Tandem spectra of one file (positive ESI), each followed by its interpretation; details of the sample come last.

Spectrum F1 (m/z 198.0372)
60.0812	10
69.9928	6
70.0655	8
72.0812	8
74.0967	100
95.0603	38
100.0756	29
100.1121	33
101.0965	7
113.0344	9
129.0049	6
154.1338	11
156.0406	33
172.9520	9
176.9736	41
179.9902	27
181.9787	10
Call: Low-mass fragments fit 70.0655 C4H8N+. Formula: undetermined. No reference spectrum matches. tR 23 s.

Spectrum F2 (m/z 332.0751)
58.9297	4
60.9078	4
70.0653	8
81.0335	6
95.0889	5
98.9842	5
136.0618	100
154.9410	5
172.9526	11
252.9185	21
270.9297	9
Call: Low-mass fragments fit 136.0618 C5H6N5+, 81.0335 C5H5O+, 70.0653 C4H8N+. Commonly read as 136.0618 (protonated adenine), though other structures fit. Candidate ion formulas, none certain: C10H15N5O6P+, score 0.26. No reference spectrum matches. tR 24 s.

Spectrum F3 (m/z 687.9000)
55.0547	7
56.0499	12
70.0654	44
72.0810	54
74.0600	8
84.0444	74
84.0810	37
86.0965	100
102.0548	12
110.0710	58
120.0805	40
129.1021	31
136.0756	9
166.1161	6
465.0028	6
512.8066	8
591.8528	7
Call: Low-mass fragments fit 136.0756 C8H10NO+, 129.1021 C6H13N2O+, 120.0805 C8H10N+, 110.0710 C5H8N3+, 102.0548 C4H8NO2+, 86.0965 C5H12N+, 84.0810 C5H10N+, 84.0444 C4H6NO+, 74.0600 C3H8NO+, 72.0810 C4H10N+, 70.0654 C4H8N+, 56.0499 C3H6N+, 55.0547 C4H7+. Commonly read as 120.0805 (phenylalanine immonium), 110.0710 (histidine immonium), 86.0965 (leucine or isoleucine immonium), though other structures fit. Formula: undetermined. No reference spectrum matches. tR 242 s.

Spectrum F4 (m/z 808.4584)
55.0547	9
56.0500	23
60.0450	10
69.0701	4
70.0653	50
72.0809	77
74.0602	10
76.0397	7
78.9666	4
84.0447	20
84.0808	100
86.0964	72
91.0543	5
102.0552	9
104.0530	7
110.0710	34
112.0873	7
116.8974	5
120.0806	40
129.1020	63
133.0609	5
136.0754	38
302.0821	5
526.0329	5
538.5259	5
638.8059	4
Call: Low-mass fragments fit 136.0754 C8H10NO+, 129.1020 C6H13N2O+, 120.0806 C8H10N+, 110.0710 C5H8N3+, 102.0552 C4H8NO2+, 91.0543 C7H7+, 86.0964 C5H12N+, 84.0808 C5H10N+, 84.0447 C4H6NO+, 76.0397 C2H6NO2+, 74.0602 C3H8NO+, 72.0809 C4H10N+, 70.0653 C4H8N+, 56.0500 C3H6N+, 55.0547 C4H7+. Commonly read as 136.0754 (tyrosine immonium), 120.0806 (phenylalanine immonium), 110.0710 (histidine immonium), though other structures fit. Formula: undetermined. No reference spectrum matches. tR 251 s.

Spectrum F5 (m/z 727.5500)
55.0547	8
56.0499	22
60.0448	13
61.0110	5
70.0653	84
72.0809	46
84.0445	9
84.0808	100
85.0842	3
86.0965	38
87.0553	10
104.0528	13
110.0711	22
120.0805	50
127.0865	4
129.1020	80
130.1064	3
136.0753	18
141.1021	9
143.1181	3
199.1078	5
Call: Low-mass fragments fit 141.1021 C7H13N2O+, 136.0753 C8H10NO+, 129.1020 C6H13N2O+, 120.0805 C8H10N+, 110.0711 C5H8N3+, 87.0553 C3H7N2O+, 86.0965 C5H12N+, 84.0808 C5H10N+, 84.0445 C4H6NO+, 72.0809 C4H10N+, 70.0653 C4H8N+, 60.0448 C2H6NO+, 56.0499 C3H6N+, 55.0547 C4H7+. Commonly read as 136.0753 (tyrosine immonium), 120.0805 (phenylalanine immonium), 110.0711 (histidine immonium), though other structures fit. Formula: undetermined. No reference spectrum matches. tR 253 s.

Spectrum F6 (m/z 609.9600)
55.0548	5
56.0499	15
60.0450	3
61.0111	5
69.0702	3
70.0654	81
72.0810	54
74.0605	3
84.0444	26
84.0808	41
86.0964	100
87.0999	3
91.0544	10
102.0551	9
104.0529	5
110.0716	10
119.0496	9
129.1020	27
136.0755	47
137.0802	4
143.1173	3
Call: Low-mass fragments fit 136.0755 C8H10NO+, 129.1020 C6H13N2O+, 102.0551 C4H8NO2+, 91.0544 C7H7+, 86.0964 C5H12N+, 84.0808 C5H10N+, 84.0444 C4H6NO+, 72.0810 C4H10N+, 70.0654 C4H8N+, 56.0499 C3H6N+. Commonly read as 136.0755 (tyrosine immonium), 86.0964 (leucine or isoleucine immonium), 84.0808 (lysine or pipecolate immonium), though other structures fit. Formula: undetermined. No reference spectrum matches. tR 255 s.

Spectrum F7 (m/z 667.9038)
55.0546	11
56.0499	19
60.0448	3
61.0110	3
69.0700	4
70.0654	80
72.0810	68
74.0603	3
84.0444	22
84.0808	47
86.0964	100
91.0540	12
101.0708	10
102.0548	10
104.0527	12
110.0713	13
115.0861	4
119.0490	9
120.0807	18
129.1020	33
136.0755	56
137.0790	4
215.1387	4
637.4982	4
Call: Low-mass fragments fit 136.0755 C8H10NO+, 129.1020 C6H13N2O+, 120.0807 C8H10N+, 110.0713 C5H8N3+, 102.0548 C4H8NO2+, 101.0708 C4H9N2O+, 91.0540 C7H7+, 86.0964 C5H12N+, 84.0808 C5H10N+, 84.0444 C4H6NO+, 72.0810 C4H10N+, 70.0654 C4H8N+, 56.0499 C3H6N+, 55.0546 C4H7+. Commonly read as 136.0755 (tyrosine immonium), 120.0807 (phenylalanine immonium), 86.0964 (leucine or isoleucine immonium), though other structures fit. Formula: undetermined. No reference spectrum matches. tR 256 s.

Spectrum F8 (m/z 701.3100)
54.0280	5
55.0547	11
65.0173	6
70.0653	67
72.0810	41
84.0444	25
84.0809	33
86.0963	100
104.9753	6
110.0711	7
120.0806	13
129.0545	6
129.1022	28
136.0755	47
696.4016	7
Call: Low-mass fragments fit 136.0755 C8H10NO+, 129.1022 C6H13N2O+, 129.0545 C6H9O3+, 120.0806 C8H10N+, 110.0711 C5H8N3+, 86.0963 C5H12N+, 84.0809 C5H10N+, 84.0444 C4H6NO+, 72.0810 C4H10N+, 70.0653 C4H8N+, 55.0547 C4H7+. Commonly read as 136.0755 (tyrosine immonium), 86.0963 (leucine or isoleucine immonium), 84.0809 (lysine or pipecolate immonium), though other structures fit. Formula: undetermined. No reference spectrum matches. tR 258 s.

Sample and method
Organism: Mus musculus
MS platform: Q Exactive
Extract: methanol-water (1:1)
Method: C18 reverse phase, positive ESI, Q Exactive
Material: vagina
Sex: female
Study: ABX 3D Mouse Plates 17-21
